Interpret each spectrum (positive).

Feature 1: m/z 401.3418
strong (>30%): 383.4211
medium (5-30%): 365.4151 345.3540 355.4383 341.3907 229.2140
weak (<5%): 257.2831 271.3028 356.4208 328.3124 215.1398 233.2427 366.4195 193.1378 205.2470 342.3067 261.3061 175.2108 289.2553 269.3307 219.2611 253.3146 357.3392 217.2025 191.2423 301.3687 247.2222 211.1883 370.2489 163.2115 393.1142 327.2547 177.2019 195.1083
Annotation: Ion formula C27H45O2+; adduct and structure open. A better scan would help confirm this. Observed at 29.2 min.

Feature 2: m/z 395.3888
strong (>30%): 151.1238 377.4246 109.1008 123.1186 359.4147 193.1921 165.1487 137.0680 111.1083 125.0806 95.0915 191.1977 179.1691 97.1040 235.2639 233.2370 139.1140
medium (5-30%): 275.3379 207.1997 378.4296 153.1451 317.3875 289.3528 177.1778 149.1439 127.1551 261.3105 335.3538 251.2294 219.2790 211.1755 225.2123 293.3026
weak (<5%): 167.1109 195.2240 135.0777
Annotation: Ion formula C26H51O2+; adduct and structure open. A better scan would help confirm this. Much of the strong signal is not assigned to this ion. Observed at 29.3 min.

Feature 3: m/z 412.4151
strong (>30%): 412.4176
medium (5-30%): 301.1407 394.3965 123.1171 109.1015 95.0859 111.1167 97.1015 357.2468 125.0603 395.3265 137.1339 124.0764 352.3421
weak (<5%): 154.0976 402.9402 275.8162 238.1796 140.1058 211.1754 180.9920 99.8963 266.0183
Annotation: Best ion formula, uncertain: C26H54NO2+. A better scan would help confirm this. Observed at 29.4 min.

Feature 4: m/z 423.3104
strong (>30%): 149.0598 [C9H9O2+] 167.0703 [C9H11O3+] 125.0598 [C7H9O2+] 95.0857 [C7H11+] 109.1014 [C8H13+] 139.0755 [C8H11O2+]
medium (5-30%): 123.1170 [C9H15+] 97.1013 [C7H13+] 107.0494 [C7H7O+] 97.0286 [C5H5O2+] 97.0650 [C6H9O+] 239.2371 [C16H31O+] 423.3120 [C25H43O5+ (precursor)] 137.1324 [C10H17+] 185.0807 [C9H13O4+] 111.1172 [C8H15+] 121.0648 [C8H9O+]
weak (<5%): 109.0649 [C7H9O+] 151.0757 221.2266 165.1637 151.1481 125.1330 405.3738 111.0806 93.0701 155.0707
Annotation: Best ion formula, uncertain: C25H43O5+. Observed at 29.5 min.

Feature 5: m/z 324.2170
strong (>30%): 123.1169 [C9H15+] 109.1012 [C8H13+] 95.0852 [C7H11+] 97.1012 [C7H13+] 306.2834 284.8094 110.1044 111.1170 [C8H15+] 282.3176 317.7859 121.1012 [C9H13+] 163.0324 189.0277
Annotation: Best ion formula, uncertain: C18H30NO4+. Observed at 29.5 min.

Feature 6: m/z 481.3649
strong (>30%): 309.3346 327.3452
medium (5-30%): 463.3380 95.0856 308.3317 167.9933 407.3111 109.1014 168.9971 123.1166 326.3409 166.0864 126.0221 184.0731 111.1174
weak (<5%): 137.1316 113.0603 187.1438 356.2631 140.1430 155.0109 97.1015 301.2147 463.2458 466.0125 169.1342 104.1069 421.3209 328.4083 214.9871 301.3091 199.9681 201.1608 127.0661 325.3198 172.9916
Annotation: Low-mass fragments fit 123.1166 C9H15+, 111.1174 C8H15+, 109.1014 C8H13+, 95.0856 C7H11+. Observed at 29.6 min.

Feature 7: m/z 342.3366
strong (>30%): 324.3270 [C21H42NO+ (loss of H2O)] 283.2633 [C18H35O2+ (loss of C3H9N)] 155.1181 284.3228 229.2359 156.1215 282.3153 [C19H40N+ (loss of C2H4O2)]
medium (5-30%): 298.3105 [C19H40NO+ (loss of C2H4O)] 95.0856 [C7H11+] 109.1015 [C8H13+] 170.1408 228.2323 [C14H30NO+] 286.2828 171.1451 300.3260 [C19H42NO+ (loss of C2H2O)] 97.1015 [C7H13+] 311.2940 [C20H39O2+ (loss of CH5N)] 123.1168 [C9H15+] 112.0999 154.1418 154.1231 [C9H16NO+] 262.8883 153.1381 96.0891 283.3169 124.1203 296.3301 [C20H42N+ (loss of CH2O2)] 256.3013 [C17H38N+ (loss of C4H6O2)] 110.1045 111.1174 [C8H15+] 188.1480 268.2699 314.3417 [C20H44NO+ (loss of CO)] 98.1045
weak (<5%): 137.1318 [C10H17+] 151.8066
Annotation: Best ion formula, uncertain: C21H44NO2+. Observed at 29.8 min.

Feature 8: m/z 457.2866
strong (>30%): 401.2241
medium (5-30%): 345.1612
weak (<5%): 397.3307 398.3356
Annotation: Formula candidates: C30H37N2O2+ (75% of fragment height). Precursor loses C4H8 to 401.2241. Observed at 29.9 min.

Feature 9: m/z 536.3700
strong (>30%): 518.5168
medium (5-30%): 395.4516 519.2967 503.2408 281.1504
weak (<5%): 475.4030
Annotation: Ion formula C27H55NO7P+; adduct and structure open. A better scan would help confirm this. Much of the strong signal is not assigned to this ion. Observed at 30.0 min.

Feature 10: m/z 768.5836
strong (>30%): 227.2004 [C14H27O2+] 199.1691 [C12H23O2+]
medium (5-30%): 184.0734
weak (<5%): 627.4620
Annotation: [M+NH4]+ of C40H78O12; probably CCCCCCCCCCCC(=O)OCCOCCOCCOCCOCCOCCOCCOCCOCCOC(=O)CCCCCCCCC or a near isomer. Likely class: Glycerolipids. Observed at 30.0 min.
Ranked candidates for C40H78O12 [M+NH4]+: 0.78 CCCCCCCCCCCC(=O)OCCOCCOCCOCCOCCOCCOCCOCCOCCOC(=O)CCCCCCCCC; 0.22 none of these

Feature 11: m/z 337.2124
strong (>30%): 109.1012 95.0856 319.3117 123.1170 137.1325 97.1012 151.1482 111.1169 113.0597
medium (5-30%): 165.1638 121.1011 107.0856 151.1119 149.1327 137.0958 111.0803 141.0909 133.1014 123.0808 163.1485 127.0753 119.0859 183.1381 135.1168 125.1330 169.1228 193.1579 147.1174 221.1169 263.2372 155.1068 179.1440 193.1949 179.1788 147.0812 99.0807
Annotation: Low-mass fragments fit 165.1638 C12H21+, 163.1485 C12H19+, 151.1482 C11H19+, 149.1327 C11H17+, 147.1174 C11H15+, 137.1325 C10H17+, 135.1168 C10H15+, 133.1014 C10H13+, 125.1330 C9H17+, 123.1170 C9H15+, 121.1011 C9H13+, 119.0859 C9H11+, 111.1169 C8H15+, 109.1012 C8H13+, 107.0856 C8H11+, 97.1012 C7H13+, 95.0856 C7H11+. Observed at 30.2 min.

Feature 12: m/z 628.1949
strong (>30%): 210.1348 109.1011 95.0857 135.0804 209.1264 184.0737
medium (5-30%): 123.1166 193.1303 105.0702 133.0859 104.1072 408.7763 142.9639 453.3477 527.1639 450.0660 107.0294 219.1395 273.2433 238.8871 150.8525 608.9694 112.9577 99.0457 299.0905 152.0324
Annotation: Low-mass fragments fit 123.1166 C9H15+, 109.1011 C8H13+, 105.0702 C8H9+, 104.1072 C5H14NO+, 95.0857 C7H11+. Observed at 30.3 min.

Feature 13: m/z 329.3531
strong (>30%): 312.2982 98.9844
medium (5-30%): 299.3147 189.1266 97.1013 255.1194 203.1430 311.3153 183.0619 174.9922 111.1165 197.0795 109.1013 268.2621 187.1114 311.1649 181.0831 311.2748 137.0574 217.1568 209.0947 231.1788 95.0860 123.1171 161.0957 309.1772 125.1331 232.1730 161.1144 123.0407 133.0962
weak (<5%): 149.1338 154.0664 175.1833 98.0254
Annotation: Low-mass fragments fit 125.1331 C9H17+, 123.1171 C9H15+, 111.1165 C8H15+, 109.1013 C8H13+, 97.1013 C7H13+, 95.0860 C7H11+. Observed at 30.3 min.

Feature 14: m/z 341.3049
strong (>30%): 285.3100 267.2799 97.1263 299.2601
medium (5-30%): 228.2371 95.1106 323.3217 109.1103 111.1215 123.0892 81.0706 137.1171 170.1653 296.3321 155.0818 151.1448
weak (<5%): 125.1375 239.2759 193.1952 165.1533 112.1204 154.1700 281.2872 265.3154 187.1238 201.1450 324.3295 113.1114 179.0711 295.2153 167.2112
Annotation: Best ion formula, uncertain: C21H41O3+. Observed at 30.5 min.

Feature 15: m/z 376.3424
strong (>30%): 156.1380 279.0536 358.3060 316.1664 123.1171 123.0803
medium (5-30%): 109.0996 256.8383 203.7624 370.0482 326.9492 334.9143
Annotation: Best ion formula, uncertain: C21H46NO4+. Another ion of the same compound would help confirm this. Observed at 30.5 min.

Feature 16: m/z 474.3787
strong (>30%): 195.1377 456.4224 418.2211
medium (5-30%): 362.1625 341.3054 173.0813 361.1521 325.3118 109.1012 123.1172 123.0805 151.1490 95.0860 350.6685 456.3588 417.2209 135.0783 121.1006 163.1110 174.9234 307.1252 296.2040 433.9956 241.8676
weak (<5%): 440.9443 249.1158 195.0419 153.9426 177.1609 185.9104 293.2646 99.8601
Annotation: Low-mass fragments fit 151.1490 C11H19+, 123.1172 C9H15+, 109.1012 C8H13+, 95.0860 C7H11+. Observed at 30.6 min.

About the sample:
Source: Mus musculus; MERS coronavirus
MS platform: LTQ Orbitrap Velos
Preparation in this study: MPLEx chloroform/methanol extraction of lung homogenate; lipid (organic) phase analysed by LC-MS/MS on an LTQ Orbitrap Velos, positive mode, HSS T3 column.
This injection: time: day 2; dose: 5x10^4 pfu; material: lung; method: lipidomics LC-MS/MS positive mode, LTQ Orbitrap Velos, HSS T3; treatment: icMERS-CoV MA1 infection, 5x10^4 pfu; strain: C57BL/6J-hDPP4
Study: Mouse lung lipidome response to an icMERS coronavirus MM001
Accession: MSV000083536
